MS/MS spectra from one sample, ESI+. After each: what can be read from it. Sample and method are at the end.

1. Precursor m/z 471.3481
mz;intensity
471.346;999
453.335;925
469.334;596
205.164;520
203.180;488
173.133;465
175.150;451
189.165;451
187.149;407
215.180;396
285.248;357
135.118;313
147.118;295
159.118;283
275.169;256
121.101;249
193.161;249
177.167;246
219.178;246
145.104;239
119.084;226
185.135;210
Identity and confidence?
Precursor loses H2O to 453.335. Assigned ions: 453.335 C30H45O3+, 203.180 C15H23+, 189.165 C14H21+, 187.149 C14H19+, 175.150 C13H19+, 173.133 C13H17+. Ion C30H47O4+, likely [M+H]+ of C30H46O4; structure open. Confidence 0.81. It comes off at 6.4 min.
Ranked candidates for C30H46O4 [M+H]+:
  0.18 C=C(C)C1CCC2(C(=O)O)CCC3(C)C(CCC4C5(C)CCC(=O)C(C)(C)C5C(O)CC43C)C12
  0.82 none of these

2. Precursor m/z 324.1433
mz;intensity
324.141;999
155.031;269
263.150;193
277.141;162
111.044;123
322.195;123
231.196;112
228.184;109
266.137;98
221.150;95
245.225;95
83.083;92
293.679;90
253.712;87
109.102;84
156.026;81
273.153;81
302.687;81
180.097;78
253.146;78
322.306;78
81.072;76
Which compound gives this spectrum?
By mass alone: 109.102 C8H13+. No confident formula. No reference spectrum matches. It comes off at 6.5 min.

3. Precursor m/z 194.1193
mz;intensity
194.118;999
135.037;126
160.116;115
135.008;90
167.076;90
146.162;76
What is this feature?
Tentative composition C11H16NO2+. This scan alone may not settle the call. It comes off at 6.4 min.

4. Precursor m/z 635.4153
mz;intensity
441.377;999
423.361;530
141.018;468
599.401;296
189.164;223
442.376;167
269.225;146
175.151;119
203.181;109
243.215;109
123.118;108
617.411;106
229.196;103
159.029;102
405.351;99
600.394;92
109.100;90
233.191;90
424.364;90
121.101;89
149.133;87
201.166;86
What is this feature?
Ion C36H59O9+, likely [M+H]+ of C36H58O9; structure open. Confidence 0.71. It comes off at 6.5 min.

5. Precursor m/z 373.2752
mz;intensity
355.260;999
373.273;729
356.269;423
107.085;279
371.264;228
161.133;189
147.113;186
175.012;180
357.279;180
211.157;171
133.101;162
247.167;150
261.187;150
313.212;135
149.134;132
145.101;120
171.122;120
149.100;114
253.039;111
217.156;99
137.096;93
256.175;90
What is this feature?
Main product ions: 161.133 C12H17+, 107.085 C8H11+. Tentative composition C24H37O3+. It comes off at 6.5 min.

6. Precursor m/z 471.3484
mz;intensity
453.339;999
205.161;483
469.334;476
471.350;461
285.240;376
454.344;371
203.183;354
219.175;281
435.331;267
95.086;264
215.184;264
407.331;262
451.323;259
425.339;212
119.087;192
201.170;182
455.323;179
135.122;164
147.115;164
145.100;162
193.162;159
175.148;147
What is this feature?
Precursor loses H2O to 453.339, 2 H2O to 435.331, CH2O2 + H2O to 407.331. Ion C30H47O4+, likely [M+H]+ of C30H46O4; structure open. Confidence 0.80. It comes off at 6.4 min.
Ranked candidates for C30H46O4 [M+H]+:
  0.18 C=C(C)C1CCC2(C(=O)O)CCC3(C)C(CCC4C5(C)CCC(=O)C(C)(C)C5C(O)CC43C)C12
  0.82 none of these

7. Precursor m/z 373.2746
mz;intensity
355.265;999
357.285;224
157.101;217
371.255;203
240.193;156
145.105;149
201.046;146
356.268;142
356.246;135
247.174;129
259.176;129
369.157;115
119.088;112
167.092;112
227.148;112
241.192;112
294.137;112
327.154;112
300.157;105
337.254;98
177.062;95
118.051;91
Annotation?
Precursor loses H2O to 355.265. Tentative composition C24H37O3+. It comes off at 6.5 min.

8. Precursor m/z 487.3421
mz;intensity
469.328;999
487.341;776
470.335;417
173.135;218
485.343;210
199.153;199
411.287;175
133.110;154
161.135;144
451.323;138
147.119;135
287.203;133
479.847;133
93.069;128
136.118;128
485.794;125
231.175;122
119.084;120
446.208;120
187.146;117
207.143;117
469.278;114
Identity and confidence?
Precursor loses H2O to 469.328, 2 H2O to 451.323. Fragment formulas: 469.328 C30H45O4+, 411.287 C27H39O3+, 173.135 C13H17+, 161.135 C12H17+. Tentative composition C30H47O5+. Confidence 0.67. It comes off at 6.5 min.
Ranked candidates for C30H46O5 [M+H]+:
  0.10 actinidic acid, C=C1CCC2(C(=O)O)CCC3(C)C(=CCC4C5(C)CC(O)C(O)C(C)(CO)C5CCC43C)C2C1C
  0.04 CC(C)=CC1CC(C)(O)C2C(CC3(C)C4CC=C5C(CC(O)C(O)C5(C)C)C4(C)C(=O)CC23C)O1
  0.86 none of these

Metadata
Source: Mus musculus
Mass spectrometer: maXis
This injection: extract: ethanol-water (9:1); strain: C57Bl/6; material: feces; time: 11 months; treatment: normal chow diet; antibiotics: none; genotype: Cd8a knockout; method: reverse phase C18, ESI positive, maXis Impact HD; health: CD8KO
Data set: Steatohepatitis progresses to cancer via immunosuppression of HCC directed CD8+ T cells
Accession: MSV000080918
